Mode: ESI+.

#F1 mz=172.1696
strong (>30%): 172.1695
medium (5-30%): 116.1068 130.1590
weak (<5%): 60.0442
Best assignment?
[M+H]+ of C10H21NO, probably N,N-Dibutylacetamide, CCCCN(CCCC)C(C)=O. Elutes at 780 s.
Assigned peaks: 60.0442 C2H6NO+; 116.1068 C6H14NO+; 130.1590 C8H20N+; 172.1695 C10H22NO+ precursor
Ranked candidates for C10H21NO [M+H]+: 71% N,N-Dibutylacetamide, CCCCN(CCCC)C(C)=O; 29% not listed

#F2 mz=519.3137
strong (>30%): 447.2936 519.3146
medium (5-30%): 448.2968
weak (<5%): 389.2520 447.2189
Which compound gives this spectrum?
C24H48NaO10+; most likely C24H48O10 as [M+Na]+. No structure assigned. Elutes at 780 s.
Assigned peaks: 447.2936 C21H44NaO8+; 519.3146 C24H48NaO10+ precursor
Ranked candidates for C24H48O10 [M+Na]+: 22% CC(O)COC(C)COC(C)COC(C)COC(C)COC(C)COC(C)COCCC(=O)O; 4% CC(O)COC(C)COC(C)COC(C)COC(C)COC(C)COC(C)COC(C)C(=O)O (in silico); 3% CCCCCCCOCCOCCOCCOCCOCCOCCOCCOCCC(=O)O; 3% CC(CO)OCC(C)OCC(C)OCC(C)OCC(C)OCC(C)OCC(C)OCCC(=O)O (in silico); 68% not listed

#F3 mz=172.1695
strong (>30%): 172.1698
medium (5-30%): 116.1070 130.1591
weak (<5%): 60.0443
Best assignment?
[M+H]+ of C10H21NO, probably N,N-Dibutylacetamide, CCCCN(CCCC)C(C)=O. Elutes at 781 s.
Assigned peaks: 60.0443 C2H6NO+; 116.1070 C6H14NO+; 130.1591 C8H20N+; 172.1698 C10H22NO+ precursor
Ranked candidates for C10H21NO [M+H]+: 71% N,N-Dibutylacetamide, CCCCN(CCCC)C(C)=O; 29% not listed

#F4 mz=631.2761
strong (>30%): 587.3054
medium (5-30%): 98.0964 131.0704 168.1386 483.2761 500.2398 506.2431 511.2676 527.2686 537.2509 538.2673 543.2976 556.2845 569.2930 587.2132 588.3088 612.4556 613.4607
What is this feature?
By mass alone: 168.1386 C10H18NO+, 131.0704 C6H11O3+, 98.0964 C6H12N+. No confident formula. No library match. Elutes at 783 s.

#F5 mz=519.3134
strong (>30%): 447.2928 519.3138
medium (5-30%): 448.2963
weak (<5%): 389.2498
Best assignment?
C24H48NaO10+; most likely C24H48O10 as [M+Na]+. No structure assigned. Elutes at 789 s.
Assigned peaks: 447.2928 C21H44NaO8+; 519.3138 C24H48NaO10+ precursor
Ranked candidates for C24H48O10 [M+Na]+: 22% CC(O)COC(C)COC(C)COC(C)COC(C)COC(C)COC(C)COCCC(=O)O; 4% CC(O)COC(C)COC(C)COC(C)COC(C)COC(C)COC(C)COC(C)C(=O)O (in silico); 3% CCCCCCCOCCOCCOCCOCCOCCOCCOCCOCCC(=O)O; 3% CC(CO)OCC(C)OCC(C)OCC(C)OCC(C)OCC(C)OCC(C)OCCC(=O)O (in silico); 68% not listed

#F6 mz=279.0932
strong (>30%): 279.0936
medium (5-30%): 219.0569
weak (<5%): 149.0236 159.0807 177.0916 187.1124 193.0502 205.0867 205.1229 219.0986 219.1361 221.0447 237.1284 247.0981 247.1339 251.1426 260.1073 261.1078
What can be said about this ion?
Composition C18H16OP+; not identified further. Elutes at 804 s.

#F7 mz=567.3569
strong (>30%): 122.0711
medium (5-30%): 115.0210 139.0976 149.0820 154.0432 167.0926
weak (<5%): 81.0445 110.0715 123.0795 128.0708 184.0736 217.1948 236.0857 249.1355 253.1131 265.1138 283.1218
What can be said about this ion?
Best ion formula, uncertain: C29H51N4O5S+. Elutes at 817 s.
Assigned peaks: 115.0210 C5H7OS+; 122.0711 C6H8N3+; 123.0795 C8H11O+; 139.0976 C6H11N4+; 149.0820 C7H9N4+; 154.0432 C6H8N3S+; 167.0926 C7H11N4O+

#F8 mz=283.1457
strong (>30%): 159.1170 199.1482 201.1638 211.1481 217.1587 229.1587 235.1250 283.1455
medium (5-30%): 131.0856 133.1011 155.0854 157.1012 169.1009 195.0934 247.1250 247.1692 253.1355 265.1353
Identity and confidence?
Best ion formula, uncertain: C16H24ClO2+. Elutes at 820 s.
Assigned peaks: 131.0856 C10H11+; 133.1011 C10H13+; 155.0854 C12H11+; 159.1170 C12H15+; 169.1009 C13H13+; 195.0934 C12H16Cl+; 199.1482 C15H19+; 201.1638 C15H21+; 211.1481 C16H19+; 217.1587 C15H21O+; 229.1587 C16H21O+; 235.1250 C15H20Cl+; 247.1250 C16H20Cl+; 247.1692 C16H23O2+; 253.1355 C15H22ClO+; 265.1353 C16H22ClO+; 283.1455 C16H24ClO2+ precursor

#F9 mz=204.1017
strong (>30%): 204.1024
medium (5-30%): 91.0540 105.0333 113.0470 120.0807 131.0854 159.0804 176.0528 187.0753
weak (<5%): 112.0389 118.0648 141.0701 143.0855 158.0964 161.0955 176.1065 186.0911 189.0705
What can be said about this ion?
C12H14NO2+; most likely C12H13NO2 as [M+H]+. No structure assigned. Elutes at 831 s.
Assigned peaks: 91.0540 C7H7+; 105.0333 C7H5O+; 112.0389 C5H6NO2+; 118.0648 C8H8N+; 120.0807 C8H10N+; 131.0854 C10H11+; 141.0701 C11H9+; 143.0855 C11H11+; 158.0964 C11H12N+; 159.0804 C11H11O+; 161.0955 C11H13O+; 176.1065 C11H14NO+; 186.0911 C12H12NO+; 187.0753 C12H11O2+; 204.1024 C12H14NO2+ precursor

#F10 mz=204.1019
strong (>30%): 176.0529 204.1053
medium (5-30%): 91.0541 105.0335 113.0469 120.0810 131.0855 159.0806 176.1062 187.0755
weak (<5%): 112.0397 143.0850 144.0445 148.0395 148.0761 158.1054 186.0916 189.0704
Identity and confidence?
Precursor loses NH3 to 187.0755, CH3NO to 159.0806. By mass alone: 131.0855 C10H11+, 120.0810 C8H10N+, 91.0541 C7H7+. No confident formula. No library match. Elutes at 832 s.

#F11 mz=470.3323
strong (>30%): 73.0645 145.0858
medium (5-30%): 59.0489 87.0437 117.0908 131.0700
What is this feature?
C22H48NO9+; most likely C22H44O9 as [M+NH4]+. No structure assigned. Elutes at 838 s.
Assigned peaks: 59.0489 C3H7O+; 73.0645 C4H9O+; 87.0437 C4H7O2+; 117.0908 C6H13O2+; 131.0700 C6H11O3+; 145.0858 C7H13O3+

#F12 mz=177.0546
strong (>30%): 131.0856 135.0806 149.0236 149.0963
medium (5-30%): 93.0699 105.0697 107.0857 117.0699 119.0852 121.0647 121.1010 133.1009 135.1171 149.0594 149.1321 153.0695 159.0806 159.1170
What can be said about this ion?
Tentatively Monoethyl phthalate, CCOC(=O)c1ccccc1C(=O)O (C10H10O4, [M+H-H2O]+). Elutes at 843 s.

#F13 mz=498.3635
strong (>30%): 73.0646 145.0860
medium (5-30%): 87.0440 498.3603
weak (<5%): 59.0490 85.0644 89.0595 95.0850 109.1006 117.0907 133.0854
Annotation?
Best ion formula, uncertain: C24H52NO9+. The call may need more than this one scan. Elutes at 847 s.
Assigned peaks: 73.0646 C4H9O+; 87.0440 C4H7O2+; 145.0860 C7H13O3+; 498.3603 C24H52NO9+ precursor

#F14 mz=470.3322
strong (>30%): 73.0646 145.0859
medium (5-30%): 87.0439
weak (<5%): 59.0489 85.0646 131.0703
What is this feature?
C22H48NO9+; most likely C22H44O9 as [M+NH4]+. No structure assigned. Elutes at 848 s.
Assigned peaks: 73.0646 C4H9O+; 87.0439 C4H7O2+; 145.0859 C7H13O3+

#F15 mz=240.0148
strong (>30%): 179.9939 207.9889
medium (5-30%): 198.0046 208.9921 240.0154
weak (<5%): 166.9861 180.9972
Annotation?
[M+H]+ of C10H9NO2S2, probably methyl 2-(1,3-benzothiazol-2-ylsulfanyl)acetate, COC(=O)CSc1nc2ccccc2s1. Elutes at 849 s.
Assigned peaks: 179.9939 C8H6NS2+; 198.0046 C8H8NOS2+; 207.9889 C9H6NOS2+; 240.0154 C10H10NO2S2+ precursor
Ranked candidates for C10H9NO2S2 [M+H]+: 80% methyl 2-(1,3-benzothiazol-2-ylsulfanyl)acetate, COC(=O)CSc1nc2ccccc2s1; 20% not listed

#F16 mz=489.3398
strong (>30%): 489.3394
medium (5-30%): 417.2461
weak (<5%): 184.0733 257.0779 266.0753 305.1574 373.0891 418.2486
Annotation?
C24H50NaO8+; most likely C24H50O8 as [M+Na]+. No structure assigned. Elutes at 850 s.
Assigned peaks: 184.0733 C9H12O4+•; 305.1574 C12H26NaO7+; 417.2461 C19H38NaO8+; 489.3394 C24H50NaO8+ precursor
Ranked candidates for C24H50O8 [M+Na]+: 22% OCCCCCCCCCCCCOCCOCCOCCOCCOCCOCCO; 18% CCCCCCCCCCOCCOCCOCCOCCOCCOCCOCCO; 10% CCCCCCCCCCC(O)COCCOCCOCCOCCOCCOCCO; 7% CC(C)CCCCCCCOCCOCCOCCOCCOCCOCCOCCO; 43% not listed

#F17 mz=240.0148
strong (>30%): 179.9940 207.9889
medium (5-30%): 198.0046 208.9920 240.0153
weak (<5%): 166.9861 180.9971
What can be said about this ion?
[M+H]+ of C10H9NO2S2, probably methyl 2-(1,3-benzothiazol-2-ylsulfanyl)acetate, COC(=O)CSc1nc2ccccc2s1. Elutes at 851 s.
Assigned peaks: 179.9940 C8H6NS2+; 198.0046 C8H8NOS2+; 207.9889 C9H6NOS2+; 240.0153 C10H10NO2S2+ precursor
Ranked candidates for C10H9NO2S2 [M+H]+: 80% methyl 2-(1,3-benzothiazol-2-ylsulfanyl)acetate, COC(=O)CSc1nc2ccccc2s1; 20% not listed

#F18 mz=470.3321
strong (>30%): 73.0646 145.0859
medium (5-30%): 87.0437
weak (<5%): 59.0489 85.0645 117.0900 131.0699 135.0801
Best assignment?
C22H48NO9+; most likely C22H44O9 as [M+NH4]+. No structure assigned. Elutes at 856 s.
Assigned peaks: 59.0489 C3H7O+; 73.0646 C4H9O+; 87.0437 C4H7O2+; 145.0859 C7H13O3+

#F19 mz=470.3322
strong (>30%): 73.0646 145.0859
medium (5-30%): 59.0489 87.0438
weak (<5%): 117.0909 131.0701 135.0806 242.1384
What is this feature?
C22H48NO9+; most likely C22H44O9 as [M+NH4]+. No structure assigned. Elutes at 857 s.
Assigned peaks: 59.0489 C3H7O+; 73.0646 C4H9O+; 87.0438 C4H7O2+; 131.0701 C6H11O3+; 145.0859 C7H13O3+

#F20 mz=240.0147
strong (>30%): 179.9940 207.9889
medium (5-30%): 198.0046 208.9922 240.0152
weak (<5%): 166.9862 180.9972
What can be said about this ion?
[M+H]+ of C10H9NO2S2, probably methyl 2-(1,3-benzothiazol-2-ylsulfanyl)acetate, COC(=O)CSc1nc2ccccc2s1. Elutes at 859 s.
Assigned peaks: 179.9940 C8H6NS2+; 198.0046 C8H8NOS2+; 207.9889 C9H6NOS2+; 240.0152 C10H10NO2S2+ precursor
Ranked candidates for C10H9NO2S2 [M+H]+: 80% methyl 2-(1,3-benzothiazol-2-ylsulfanyl)acetate, COC(=O)CSc1nc2ccccc2s1; 20% not listed

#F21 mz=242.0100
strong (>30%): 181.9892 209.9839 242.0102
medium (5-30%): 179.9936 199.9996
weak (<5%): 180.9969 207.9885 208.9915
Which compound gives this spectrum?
Precursor loses CH4O to 209.9839, C2H4O2 to 181.9892. No confident formula. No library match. Elutes at 860 s.

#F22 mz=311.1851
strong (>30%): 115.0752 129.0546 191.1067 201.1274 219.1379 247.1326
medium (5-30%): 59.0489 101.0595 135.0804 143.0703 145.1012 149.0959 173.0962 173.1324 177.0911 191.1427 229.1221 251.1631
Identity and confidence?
C17H27O5+; most likely C17H26O5 as [M+H]+. No structure assigned. Elutes at 866 s.
Assigned peaks: 59.0489 C3H7O+; 101.0595 C5H9O2+; 115.0752 C6H11O2+; 129.0546 C6H9O3+; 135.0804 C9H11O+; 143.0703 C7H11O3+; 145.1012 C11H13+; 149.0959 C10H13O+; 173.1324 C13H17+; 177.0911 C11H13O2+; 191.1067 C12H15O2+; 191.1427 C13H19O+; 201.1274 C14H17O+; 219.1379 C14H19O2+; 229.1221 C15H17O2+; 247.1326 C15H19O3+; 251.1631 C15H23O3+

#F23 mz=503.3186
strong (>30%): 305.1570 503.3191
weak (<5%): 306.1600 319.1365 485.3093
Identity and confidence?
C24H48NaO9+; most likely C24H48O9 as [M+Na]+. No structure assigned. This scan alone may not settle the call. Elutes at 866 s.
Assigned peaks: 305.1570 C12H26NaO7+; 319.1365 C12H24NaO8+; 485.3093 C24H46NaO8+; 503.3191 C24H48NaO9+ precursor

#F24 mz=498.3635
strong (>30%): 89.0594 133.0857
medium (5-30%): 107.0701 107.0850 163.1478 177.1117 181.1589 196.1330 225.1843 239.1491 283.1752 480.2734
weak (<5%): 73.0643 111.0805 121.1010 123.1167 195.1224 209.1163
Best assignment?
Best ion formula, uncertain: C24H52NO9+. Elutes at 867 s.
Assigned peaks: 89.0594 C4H9O2+; 107.0701 C4H11O3+; 107.0850 C8H11+; 121.1010 C9H13+; 133.0857 C6H13O3+; 163.1478 C12H19+; 177.1117 C8H17O4+; 181.1589 C12H21O+; 195.1224 C8H19O5+; 196.1330 C11H18NO2+; 209.1163 C12H17O3+; 225.1843 C14H25O2+; 239.1491 C10H23O6+; 283.1752 C12H27O7+

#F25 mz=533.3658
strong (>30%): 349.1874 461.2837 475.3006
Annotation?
Composition C26H54NaO9+; not identified further. This ion alone may not settle the call. Elutes at 870 s.

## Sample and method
Source given for the study: environmental samples
Instrument: Q Exactive
Preparation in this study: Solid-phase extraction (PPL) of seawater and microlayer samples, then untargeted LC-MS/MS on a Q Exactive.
Material: total organic matter
Setting: seaspray mesocosm
Extract: solid-phase extraction (PPL)
Title: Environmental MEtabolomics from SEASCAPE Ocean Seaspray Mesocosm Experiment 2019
